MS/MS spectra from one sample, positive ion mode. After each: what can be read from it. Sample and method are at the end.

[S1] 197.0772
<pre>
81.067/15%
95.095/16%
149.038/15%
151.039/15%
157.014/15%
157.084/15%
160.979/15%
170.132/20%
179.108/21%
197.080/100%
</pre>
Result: Ion formula C8H14NaO4+; adduct and structure open. Another ion of the same compound would help confirm this. Much of the strong signal is not assigned to this ion. Retention 168 s.

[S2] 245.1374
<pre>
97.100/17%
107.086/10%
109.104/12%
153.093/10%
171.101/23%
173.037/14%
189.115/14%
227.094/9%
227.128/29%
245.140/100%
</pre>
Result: Tentative composition C12H21O5+. Retention 187 s.

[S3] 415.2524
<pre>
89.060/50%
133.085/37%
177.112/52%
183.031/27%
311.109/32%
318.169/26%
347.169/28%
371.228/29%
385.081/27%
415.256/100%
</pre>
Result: Ion formula C18H39O10+; adduct and structure open. This scan alone may not settle the call. Much of the strong signal is not assigned to this ion. Retention 145 s.

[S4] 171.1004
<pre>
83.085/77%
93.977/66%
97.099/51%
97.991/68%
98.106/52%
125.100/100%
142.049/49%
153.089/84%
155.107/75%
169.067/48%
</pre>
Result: Tentative composition C9H15O3+. Much of the strong signal is not assigned to this ion. Retention 197 s.

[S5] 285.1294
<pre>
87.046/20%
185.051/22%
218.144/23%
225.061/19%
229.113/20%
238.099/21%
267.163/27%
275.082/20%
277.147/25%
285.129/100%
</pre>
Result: Tentative composition C12H22NaO6+. Another ion of the same compound would help confirm this. Much of the strong signal is not assigned to this ion. Retention 181 s.

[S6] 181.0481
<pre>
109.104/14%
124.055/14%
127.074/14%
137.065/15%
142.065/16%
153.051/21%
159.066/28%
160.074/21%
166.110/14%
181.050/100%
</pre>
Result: Tentative composition C9H9O4+. This scan alone may not settle the call. Much of the strong signal is not assigned to this ion. Retention 180 s.

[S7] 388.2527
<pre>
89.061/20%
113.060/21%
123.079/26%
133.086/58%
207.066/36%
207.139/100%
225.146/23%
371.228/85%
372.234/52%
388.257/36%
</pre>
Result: Likely Octaethylene glycol, OCCOCCOCCOCCOCCOCCOCCOCCO (C16H34O9, [M+NH4]+). Class: Organooxygen compounds. This scan alone may not settle the call. Retention 148 s.
Possible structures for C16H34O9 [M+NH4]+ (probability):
  Octaethylene glycol, OCCOCCOCCOCCOCCOCCOCCOCCO 75%
  not listed 25%
Assigned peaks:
  89.061 = C4H9O2+ from *CCOCCO
  113.060 = C6H9O2+
  123.079 = C8H11O+
  133.086 = C6H13O3+ from *CCOCCOCCO
  207.139 = C13H19O2+
  225.146 = C13H21O3+
  371.228 = C16H35O9+
  388.257 = C16H38NO9+ precursor

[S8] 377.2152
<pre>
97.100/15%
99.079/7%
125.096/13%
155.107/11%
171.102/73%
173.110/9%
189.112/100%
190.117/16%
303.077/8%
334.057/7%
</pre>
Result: Tentative composition C18H33O8+. Retention 194 s.
Assigned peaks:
  97.100 = C7H13+
  99.079 = C6H11O+
  125.096 = C8H13O+
  155.107 = C9H15O2+
  171.102 = C9H15O3+
  189.112 = C9H17O4+

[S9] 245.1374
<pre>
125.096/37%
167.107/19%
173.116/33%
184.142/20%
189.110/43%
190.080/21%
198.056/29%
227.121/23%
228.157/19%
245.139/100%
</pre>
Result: Tentative composition C12H21O5+. This scan alone may not settle the call. Much of the strong signal is not assigned to this ion. Retention 188 s.

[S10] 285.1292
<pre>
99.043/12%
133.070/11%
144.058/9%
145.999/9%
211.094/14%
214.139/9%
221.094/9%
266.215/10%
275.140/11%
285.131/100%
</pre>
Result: Tentative composition C12H22NaO6+. Another ion of the same compound would help confirm this. Retention 188 s.

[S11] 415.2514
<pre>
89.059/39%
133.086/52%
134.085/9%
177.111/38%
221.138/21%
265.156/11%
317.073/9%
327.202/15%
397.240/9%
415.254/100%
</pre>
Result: Likely Nonaethylene glycol, OCCOCCOCCOCCOCCOCCOCCOCCOCCO (C18H38O10, [M+H]+). Retention 155 s.

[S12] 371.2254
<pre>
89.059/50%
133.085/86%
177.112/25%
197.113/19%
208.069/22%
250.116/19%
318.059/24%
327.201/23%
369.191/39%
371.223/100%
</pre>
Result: Tentative composition C16H35O9+. This scan alone may not settle the call. Much of the strong signal is not assigned to this ion. Retention 147 s.

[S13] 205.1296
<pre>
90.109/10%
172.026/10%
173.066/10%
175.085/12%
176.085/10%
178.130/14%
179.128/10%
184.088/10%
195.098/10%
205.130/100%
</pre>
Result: Tentative composition C10H18N2NaO+. Another ion of the same compound would help confirm this. Retention 200 s.

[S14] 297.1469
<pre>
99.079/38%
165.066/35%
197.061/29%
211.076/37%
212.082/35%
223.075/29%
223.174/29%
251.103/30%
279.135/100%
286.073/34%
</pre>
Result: Tentative composition C19H21O3+. Retention 203 s.
Possible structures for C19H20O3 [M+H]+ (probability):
  Cryptotanshinone, CC1COC2=C1C(=O)C(=O)c1c2ccc2c1CCCC2(C)C 10%
  not listed 90%
Assigned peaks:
  99.079 = C6H11O+
  197.061 = C13H9O2+
  211.076 = C14H11O2+
  223.075 = C15H11O2+
  251.103 = C17H15O2+
  279.135 = C19H19O2+

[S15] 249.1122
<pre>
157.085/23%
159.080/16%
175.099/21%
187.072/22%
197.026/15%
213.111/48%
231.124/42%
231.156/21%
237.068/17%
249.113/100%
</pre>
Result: Tentative composition C14H17O4+. This scan alone may not settle the call. Much of the strong signal is not assigned to this ion. Retention 165 s.

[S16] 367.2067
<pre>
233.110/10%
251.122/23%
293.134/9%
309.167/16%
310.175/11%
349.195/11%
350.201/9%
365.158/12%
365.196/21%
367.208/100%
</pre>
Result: Ion formula C18H32NaO6+; adduct and structure open. Another ion of the same compound would help confirm this. Retention 202 s.

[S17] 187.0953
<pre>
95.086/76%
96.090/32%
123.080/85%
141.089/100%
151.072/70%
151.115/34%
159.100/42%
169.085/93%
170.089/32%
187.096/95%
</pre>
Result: Tentative composition C9H15O4+. This scan alone may not settle the call. Much of the strong signal is not assigned to this ion. Retention 153 s.

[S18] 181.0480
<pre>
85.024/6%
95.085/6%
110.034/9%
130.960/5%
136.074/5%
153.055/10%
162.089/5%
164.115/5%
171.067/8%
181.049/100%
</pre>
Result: Tentative composition C9H9O4+. This scan alone may not settle the call. Retention 177 s.

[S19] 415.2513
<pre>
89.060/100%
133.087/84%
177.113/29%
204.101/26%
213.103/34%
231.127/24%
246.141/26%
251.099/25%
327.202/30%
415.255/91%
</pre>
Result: Tentative composition C18H39O10+. This scan alone may not settle the call. Much of the strong signal is not assigned to this ion. Retention 154 s.

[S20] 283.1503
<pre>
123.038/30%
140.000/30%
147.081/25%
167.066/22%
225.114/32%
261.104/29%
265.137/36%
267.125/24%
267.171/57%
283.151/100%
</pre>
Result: Tentative composition C15H23O5+. This scan alone may not settle the call. Much of the strong signal is not assigned to this ion. Retention 173 s.

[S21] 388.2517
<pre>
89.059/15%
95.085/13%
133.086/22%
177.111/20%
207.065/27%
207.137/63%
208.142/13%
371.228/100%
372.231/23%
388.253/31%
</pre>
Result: Tentative composition C16H38NO9+. Another ion of the same compound would help confirm this. Retention 150 s.
Assigned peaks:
  89.059 = C4H9O2+
  95.085 = C7H11+
  133.086 = C6H13O3+
  177.111 = C8H17O4+
  207.137 = C13H19O2+
  371.228 = C16H35O9+
  388.253 = C16H38NO9+ precursor

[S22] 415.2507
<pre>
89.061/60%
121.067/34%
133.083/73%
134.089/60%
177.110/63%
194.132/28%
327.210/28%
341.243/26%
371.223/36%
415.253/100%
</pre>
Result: Tentative composition C18H39O10+. This scan alone may not settle the call. Much of the strong signal is not assigned to this ion. Retention 153 s.

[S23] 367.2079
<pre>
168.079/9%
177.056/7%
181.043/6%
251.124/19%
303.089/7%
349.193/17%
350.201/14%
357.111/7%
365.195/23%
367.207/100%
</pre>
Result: Ion formula C18H32NaO6+; adduct and structure open. Another ion of the same compound would help confirm this. Retention 201 s.

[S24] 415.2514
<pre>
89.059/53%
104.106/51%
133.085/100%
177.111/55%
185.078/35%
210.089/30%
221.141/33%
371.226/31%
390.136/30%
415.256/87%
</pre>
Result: Ion formula C18H39O10+; adduct and structure open. This scan alone may not settle the call. Much of the strong signal is not assigned to this ion. Retention 142 s.

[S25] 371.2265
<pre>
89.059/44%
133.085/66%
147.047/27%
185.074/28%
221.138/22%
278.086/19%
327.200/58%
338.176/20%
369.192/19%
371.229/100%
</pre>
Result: Tentative composition C16H35O9+. Much of the strong signal is not assigned to this ion. Retention 143 s.

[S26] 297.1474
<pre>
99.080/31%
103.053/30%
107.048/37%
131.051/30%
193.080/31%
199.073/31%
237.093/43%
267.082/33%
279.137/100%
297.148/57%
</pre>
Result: Tentative composition C19H21O3+. Much of the strong signal is not assigned to this ion. Retention 204 s.

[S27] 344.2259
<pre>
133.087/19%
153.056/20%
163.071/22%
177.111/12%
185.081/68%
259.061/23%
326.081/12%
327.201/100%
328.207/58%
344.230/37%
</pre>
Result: Likely heptaethylene glycol, OCCOCCOCCOCCOCCOCCOCCO (C14H30O8, [M+NH4]+). Class: Organooxygen compounds. This scan alone may not settle the call. Retention 144 s.
Possible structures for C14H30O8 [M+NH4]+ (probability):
  heptaethylene glycol, OCCOCCOCCOCCOCCOCCOCCO 86%
  not listed 14%
Assigned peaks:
  133.087 = C6H13O3+ from *CCOCCOCCO
  153.056 = C8H9O3+
  177.111 = C8H17O4+ from *CCOCCOCCOCCO
  185.081 = C9H13O4+
  327.201 = C14H31O8+
  344.230 = C14H34NO8+ precursor

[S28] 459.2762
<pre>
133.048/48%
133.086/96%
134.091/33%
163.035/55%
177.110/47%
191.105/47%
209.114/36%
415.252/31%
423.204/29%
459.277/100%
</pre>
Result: Ion formula C20H43O11+; adduct and structure open. This scan alone may not settle the call. Much of the strong signal is not assigned to this ion. Retention 159 s.

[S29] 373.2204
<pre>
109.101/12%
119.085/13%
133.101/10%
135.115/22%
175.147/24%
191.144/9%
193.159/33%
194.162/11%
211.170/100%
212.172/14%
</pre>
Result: Tentatively CC1=C(CCC(C)OC2OC(CO)C(O)C(O)C2O)C(C)(C)CC(=O)C1 or a related isomer (C19H32O7, [M+H]+). Class: Fatty Acyls. Retention 189 s.
Possible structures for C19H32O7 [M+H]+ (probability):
  CC1=C(CCC(C)OC2OC(CO)C(O)C(O)C2O)C(C)(C)CC(=O)C1 54%
  not listed 46%
Assigned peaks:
  109.101 = C8H13+
  119.085 = C9H11+
  133.101 = C10H13+
  135.115 = C10H15+
  175.147 = C13H19+
  191.144 = C13H19O+
  193.159 = C13H21O+
  211.170 = C13H23O2+

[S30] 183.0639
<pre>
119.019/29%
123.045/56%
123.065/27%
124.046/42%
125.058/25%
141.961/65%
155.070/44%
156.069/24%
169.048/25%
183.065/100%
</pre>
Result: Ion formula C9H11O4+; adduct and structure open. This scan alone may not settle the call. Retention 169 s.

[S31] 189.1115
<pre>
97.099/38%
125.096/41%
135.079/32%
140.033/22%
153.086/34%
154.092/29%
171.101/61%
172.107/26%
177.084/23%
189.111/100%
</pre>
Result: Ion formula C9H17O4+; adduct and structure open. Retention 197 s.

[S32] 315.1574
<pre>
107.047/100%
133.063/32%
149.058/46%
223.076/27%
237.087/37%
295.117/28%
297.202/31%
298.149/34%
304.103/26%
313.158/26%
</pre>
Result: Tentative composition C19H23O4+. This scan alone may not settle the call. Much of the strong signal is not assigned to this ion. Retention 201 s.

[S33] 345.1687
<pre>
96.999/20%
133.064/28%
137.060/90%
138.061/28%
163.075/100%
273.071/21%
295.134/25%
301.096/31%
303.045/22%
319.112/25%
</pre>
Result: Ion formula C20H25O5+; adduct and structure open. Much of the strong signal is not assigned to this ion. Retention 184 s.

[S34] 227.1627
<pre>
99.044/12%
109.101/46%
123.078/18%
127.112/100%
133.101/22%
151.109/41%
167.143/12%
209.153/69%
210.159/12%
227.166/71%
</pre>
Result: Ion C13H23O3+, likely [M+H]+ of C13H22O3; structure open. Retention 178 s.
Assigned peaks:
  99.044 = C5H7O2+
  109.101 = C8H13+
  127.112 = C8H15O+
  133.101 = C10H13+
  167.143 = C11H19O+
  209.153 = C13H21O2+
  227.166 = C13H23O3+ precursor

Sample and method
Organism or sample type: Homo sapiens
Instrument: maXis
Time: 4 months after first collection (Time2)
Method: maXis Impact, ESI positive
Extract: ethanol-water (1:1)
Material: hand skin swab
Data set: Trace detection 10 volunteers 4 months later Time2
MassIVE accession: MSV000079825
